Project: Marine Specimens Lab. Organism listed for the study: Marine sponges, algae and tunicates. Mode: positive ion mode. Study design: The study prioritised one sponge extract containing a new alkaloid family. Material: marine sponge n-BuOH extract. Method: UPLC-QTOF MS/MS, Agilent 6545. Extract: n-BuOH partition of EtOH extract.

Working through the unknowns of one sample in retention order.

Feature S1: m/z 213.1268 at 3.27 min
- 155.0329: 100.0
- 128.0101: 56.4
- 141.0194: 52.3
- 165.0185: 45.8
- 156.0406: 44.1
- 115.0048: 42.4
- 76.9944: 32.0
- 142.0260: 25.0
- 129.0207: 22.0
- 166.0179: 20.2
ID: Best ion formula, uncertain: C15H17O+. This ion alone may not settle the call. Much of the strong signal is not assigned to this ion.

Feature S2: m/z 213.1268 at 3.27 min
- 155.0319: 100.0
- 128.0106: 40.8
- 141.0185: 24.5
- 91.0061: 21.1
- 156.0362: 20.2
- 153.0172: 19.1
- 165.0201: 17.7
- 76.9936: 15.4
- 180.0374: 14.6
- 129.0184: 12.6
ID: Best ion formula, uncertain: C15H17O+. This ion alone may not settle the call. Much of the strong signal is not assigned to this ion.

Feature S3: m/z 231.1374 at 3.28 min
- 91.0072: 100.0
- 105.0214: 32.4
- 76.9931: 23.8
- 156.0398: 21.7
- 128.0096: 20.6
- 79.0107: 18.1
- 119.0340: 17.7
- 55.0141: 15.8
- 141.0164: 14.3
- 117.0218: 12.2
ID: The ion is C15H19O2+. A better scan would help confirm this. Much of the strong signal is not assigned to this ion.

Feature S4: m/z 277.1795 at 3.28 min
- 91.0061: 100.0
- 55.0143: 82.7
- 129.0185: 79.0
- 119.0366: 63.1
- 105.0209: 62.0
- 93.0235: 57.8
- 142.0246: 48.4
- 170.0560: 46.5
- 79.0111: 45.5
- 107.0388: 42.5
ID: The ion is C17H25O3+. A better scan would help confirm this. Much of the strong signal is not assigned to this ion.

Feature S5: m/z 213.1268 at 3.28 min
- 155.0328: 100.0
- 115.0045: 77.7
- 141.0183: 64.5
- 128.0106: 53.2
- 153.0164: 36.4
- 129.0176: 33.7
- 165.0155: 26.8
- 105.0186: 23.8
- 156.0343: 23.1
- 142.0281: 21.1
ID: Best ion formula, uncertain: C15H17O+. This ion alone may not settle the call. Much of the strong signal is not assigned to this ion.

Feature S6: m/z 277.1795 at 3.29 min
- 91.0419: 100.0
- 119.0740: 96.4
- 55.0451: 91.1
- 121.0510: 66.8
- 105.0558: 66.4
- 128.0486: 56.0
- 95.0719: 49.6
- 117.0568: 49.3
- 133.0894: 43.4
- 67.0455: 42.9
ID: The ion is C17H25O3+. A better scan would help confirm this. Much of the strong signal is not assigned to this ion.

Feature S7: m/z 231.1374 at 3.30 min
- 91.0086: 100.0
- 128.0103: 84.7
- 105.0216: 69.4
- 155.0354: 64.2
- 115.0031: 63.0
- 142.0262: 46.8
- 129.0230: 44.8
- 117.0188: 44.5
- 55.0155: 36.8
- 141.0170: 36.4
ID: The ion is C15H19O2+. A better scan would help confirm this. Much of the strong signal is not assigned to this ion.

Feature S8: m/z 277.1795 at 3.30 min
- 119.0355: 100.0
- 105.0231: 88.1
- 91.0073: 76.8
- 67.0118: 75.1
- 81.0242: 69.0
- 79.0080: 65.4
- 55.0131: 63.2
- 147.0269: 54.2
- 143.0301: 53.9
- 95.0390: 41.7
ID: The ion is C17H25O3+. A better scan would help confirm this. Much of the strong signal is not assigned to this ion.

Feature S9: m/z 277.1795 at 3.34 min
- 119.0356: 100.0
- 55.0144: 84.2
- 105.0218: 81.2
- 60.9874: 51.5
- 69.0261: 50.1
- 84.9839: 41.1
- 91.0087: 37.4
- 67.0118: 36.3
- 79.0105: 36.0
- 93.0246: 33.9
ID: The ion is C17H25O3+. A better scan would help confirm this. Much of the strong signal is not assigned to this ion.

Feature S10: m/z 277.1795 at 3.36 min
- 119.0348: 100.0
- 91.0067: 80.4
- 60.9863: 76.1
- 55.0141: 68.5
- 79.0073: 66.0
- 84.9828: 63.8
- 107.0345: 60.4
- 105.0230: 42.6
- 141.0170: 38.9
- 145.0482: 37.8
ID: The ion is C17H25O3+. A better scan would help confirm this. Much of the strong signal is not assigned to this ion.

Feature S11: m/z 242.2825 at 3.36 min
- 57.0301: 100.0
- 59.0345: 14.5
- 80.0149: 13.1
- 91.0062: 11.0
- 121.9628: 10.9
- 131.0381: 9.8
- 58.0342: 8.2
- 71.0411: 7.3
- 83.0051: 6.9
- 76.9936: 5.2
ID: Best ion formula, uncertain: C16H36N+. A better scan would help confirm this. Much of the strong signal is not assigned to this ion.

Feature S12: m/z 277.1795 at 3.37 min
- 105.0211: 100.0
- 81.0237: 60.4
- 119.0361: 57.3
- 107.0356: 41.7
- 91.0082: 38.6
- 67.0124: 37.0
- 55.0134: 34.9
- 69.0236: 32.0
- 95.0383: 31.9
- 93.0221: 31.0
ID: The ion is C17H25O3+. A better scan would help confirm this. Much of the strong signal is not assigned to this ion.

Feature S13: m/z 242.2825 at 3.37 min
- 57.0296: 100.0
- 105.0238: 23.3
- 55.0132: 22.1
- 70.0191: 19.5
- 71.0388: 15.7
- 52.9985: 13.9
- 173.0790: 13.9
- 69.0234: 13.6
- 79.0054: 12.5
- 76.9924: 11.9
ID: Best ion formula, uncertain: C16H36N+. A better scan would help confirm this. Much of the strong signal is not assigned to this ion.

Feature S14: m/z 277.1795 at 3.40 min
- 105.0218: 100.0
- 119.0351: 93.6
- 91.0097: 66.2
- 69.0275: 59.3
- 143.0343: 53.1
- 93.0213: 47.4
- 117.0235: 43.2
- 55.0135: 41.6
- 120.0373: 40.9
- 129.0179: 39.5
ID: The ion is C17H25O3+. A better scan would help confirm this. Much of the strong signal is not assigned to this ion.

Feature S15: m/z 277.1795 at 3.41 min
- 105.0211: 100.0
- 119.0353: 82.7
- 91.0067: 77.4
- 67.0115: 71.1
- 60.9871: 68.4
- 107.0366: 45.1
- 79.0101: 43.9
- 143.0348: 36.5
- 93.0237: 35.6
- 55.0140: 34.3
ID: The ion is C17H25O3+. A better scan would help confirm this. Much of the strong signal is not assigned to this ion.

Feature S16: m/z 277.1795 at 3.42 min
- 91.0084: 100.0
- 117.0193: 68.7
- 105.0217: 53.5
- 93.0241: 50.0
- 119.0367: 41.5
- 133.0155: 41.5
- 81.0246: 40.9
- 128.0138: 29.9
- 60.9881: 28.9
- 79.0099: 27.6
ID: The ion is C17H25O3+. A better scan would help confirm this. Much of the strong signal is not assigned to this ion.

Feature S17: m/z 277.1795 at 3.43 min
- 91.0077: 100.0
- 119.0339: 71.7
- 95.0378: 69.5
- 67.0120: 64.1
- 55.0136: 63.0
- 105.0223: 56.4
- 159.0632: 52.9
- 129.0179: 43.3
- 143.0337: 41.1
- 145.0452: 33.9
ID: The ion is C17H25O3+. A better scan would help confirm this. Much of the strong signal is not assigned to this ion.

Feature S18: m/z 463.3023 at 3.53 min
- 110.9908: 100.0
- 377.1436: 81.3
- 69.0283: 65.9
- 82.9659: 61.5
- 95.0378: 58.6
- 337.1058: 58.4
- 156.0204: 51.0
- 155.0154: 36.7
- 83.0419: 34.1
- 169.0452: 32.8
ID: Best ion formula, uncertain: C27H43O6+. A better scan would help confirm this.

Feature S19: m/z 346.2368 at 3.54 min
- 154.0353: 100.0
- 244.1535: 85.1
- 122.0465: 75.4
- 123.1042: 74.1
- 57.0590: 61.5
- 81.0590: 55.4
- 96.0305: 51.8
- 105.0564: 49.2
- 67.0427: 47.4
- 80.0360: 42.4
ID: No confident match or formula.

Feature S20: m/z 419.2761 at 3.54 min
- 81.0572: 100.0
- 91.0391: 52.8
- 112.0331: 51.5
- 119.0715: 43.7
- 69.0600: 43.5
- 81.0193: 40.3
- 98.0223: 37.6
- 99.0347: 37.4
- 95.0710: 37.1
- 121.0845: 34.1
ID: Best ion formula, uncertain: C23H40NaO5+. This ion alone may not settle the call.

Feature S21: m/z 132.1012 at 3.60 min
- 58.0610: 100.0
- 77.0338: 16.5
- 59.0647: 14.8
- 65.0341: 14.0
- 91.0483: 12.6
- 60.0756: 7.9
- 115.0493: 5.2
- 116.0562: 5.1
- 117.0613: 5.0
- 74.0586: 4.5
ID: Best ion formula, uncertain: C6H14NO2+. A better scan would help confirm this. Much of the strong signal is not assigned to this ion.

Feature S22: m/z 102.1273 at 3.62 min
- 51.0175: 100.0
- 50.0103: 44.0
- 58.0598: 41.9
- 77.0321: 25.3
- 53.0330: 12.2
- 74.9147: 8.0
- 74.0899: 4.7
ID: Best ion formula, uncertain: C6H16N+. Much of the strong signal is not assigned to this ion.

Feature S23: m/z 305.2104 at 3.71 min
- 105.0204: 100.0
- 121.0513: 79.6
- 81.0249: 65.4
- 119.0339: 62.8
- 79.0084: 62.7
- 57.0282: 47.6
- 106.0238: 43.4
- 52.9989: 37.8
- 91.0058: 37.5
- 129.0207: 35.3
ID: The ion is C19H29O3+. A better scan would help confirm this. Much of the strong signal is not assigned to this ion.

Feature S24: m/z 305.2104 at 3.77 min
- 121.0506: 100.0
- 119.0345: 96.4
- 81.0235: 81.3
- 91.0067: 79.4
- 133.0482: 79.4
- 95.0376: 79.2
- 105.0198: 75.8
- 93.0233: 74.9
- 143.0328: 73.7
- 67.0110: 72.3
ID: The ion is C19H29O3+. A better scan would help confirm this. Much of the strong signal is not assigned to this ion.

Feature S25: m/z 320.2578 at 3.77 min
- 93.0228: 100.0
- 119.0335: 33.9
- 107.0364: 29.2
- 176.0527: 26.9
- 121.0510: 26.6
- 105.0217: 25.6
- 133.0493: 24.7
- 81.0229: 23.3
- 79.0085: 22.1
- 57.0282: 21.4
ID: The ion is C20H34NO2+. A better scan would help confirm this. Much of the strong signal is not assigned to this ion.

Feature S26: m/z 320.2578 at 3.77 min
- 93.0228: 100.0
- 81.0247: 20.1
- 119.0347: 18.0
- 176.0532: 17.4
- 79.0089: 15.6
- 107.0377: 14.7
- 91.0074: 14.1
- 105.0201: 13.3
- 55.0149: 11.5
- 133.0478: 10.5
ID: The ion is C20H34NO2+. A better scan would help confirm this. Much of the strong signal is not assigned to this ion.

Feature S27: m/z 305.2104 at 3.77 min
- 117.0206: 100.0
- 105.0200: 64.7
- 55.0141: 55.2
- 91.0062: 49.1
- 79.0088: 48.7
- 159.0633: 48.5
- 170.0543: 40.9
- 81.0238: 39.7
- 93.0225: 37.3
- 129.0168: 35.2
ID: The ion is C19H29O3+. A better scan would help confirm this. Much of the strong signal is not assigned to this ion.

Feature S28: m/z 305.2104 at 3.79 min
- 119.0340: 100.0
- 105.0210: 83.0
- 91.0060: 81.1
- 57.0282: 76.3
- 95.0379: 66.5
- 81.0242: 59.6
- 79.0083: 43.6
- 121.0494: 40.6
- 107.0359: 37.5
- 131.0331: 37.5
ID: The ion is C19H29O3+. A better scan would help confirm this. Much of the strong signal is not assigned to this ion.

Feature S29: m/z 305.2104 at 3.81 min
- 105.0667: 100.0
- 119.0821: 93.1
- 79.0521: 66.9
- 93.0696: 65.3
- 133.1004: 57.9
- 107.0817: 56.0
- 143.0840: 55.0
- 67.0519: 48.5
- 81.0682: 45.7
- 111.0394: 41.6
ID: The ion is C19H29O3+. Much of the strong signal is not assigned to this ion.

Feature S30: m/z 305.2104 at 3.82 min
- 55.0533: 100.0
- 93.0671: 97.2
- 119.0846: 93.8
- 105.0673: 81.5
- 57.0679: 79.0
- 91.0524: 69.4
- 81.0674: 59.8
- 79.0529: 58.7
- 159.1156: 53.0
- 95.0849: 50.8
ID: By mass alone: 55.0533 C4H7+.

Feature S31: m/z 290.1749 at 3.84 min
- 122.0608: 100.0 C7H8NO+
- 67.0535: 86.2 C5H7+
- 80.0509: 85.4 C5H6N+
- 97.0287: 72.7 C5H5O2+
- 81.0707: 48.5 C6H9+
- 93.0694: 41.9 C7H9+
- 123.1180: 38.5 C9H15+
- 77.0401: 37.2
- 154.0478: 33.4
- 53.0361: 27.6
ID: Best ion formula, uncertain: C17H24NO3+. (p = 0.58)

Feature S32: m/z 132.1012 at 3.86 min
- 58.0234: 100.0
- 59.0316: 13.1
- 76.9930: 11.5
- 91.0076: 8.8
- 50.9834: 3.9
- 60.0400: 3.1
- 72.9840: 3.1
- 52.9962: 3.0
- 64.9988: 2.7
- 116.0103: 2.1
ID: Best ion formula, uncertain: C6H14NO2+. Much of the strong signal is not assigned to this ion.

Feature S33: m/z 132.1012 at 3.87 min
- 58.0643: 100.0 C3H8N+
- 59.0703: 16.9
- 51.0217: 10.7 C4H3+
- 65.0364: 7.7
- 91.0557: 5.8
- 73.0306: 5.6
- 119.0328: 3.1
- 77.0364: 2.2
ID: The ion is C6H14NO2+. A better scan would help confirm this. (p = 0.98).
Chance of each structure: Alanine betaine, CC(C(=O)[O-])[N+](C)(C)C as [M+H]+ (0.26); (2-methoxy-2-oxoethyl)-trimethylazanium, COC(=O)C[N+](C)(C)C as [M]+ (0.05); Beta-alanine betaine, C[N+](C)(C)CCC(=O)[O-] as [M+H]+ (0.04); (3-hydroxy-2-oxopropyl)-trimethylazanium, C[N+](C)(C)CC(=O)CO as [M]+ (0.03); not listed (0.62)

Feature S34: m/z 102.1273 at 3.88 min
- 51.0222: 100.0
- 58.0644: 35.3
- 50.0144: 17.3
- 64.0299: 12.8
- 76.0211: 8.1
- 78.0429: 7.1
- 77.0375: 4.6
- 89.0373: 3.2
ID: Likely formula C6H15N ([M+H]+, ion C6H16N+).
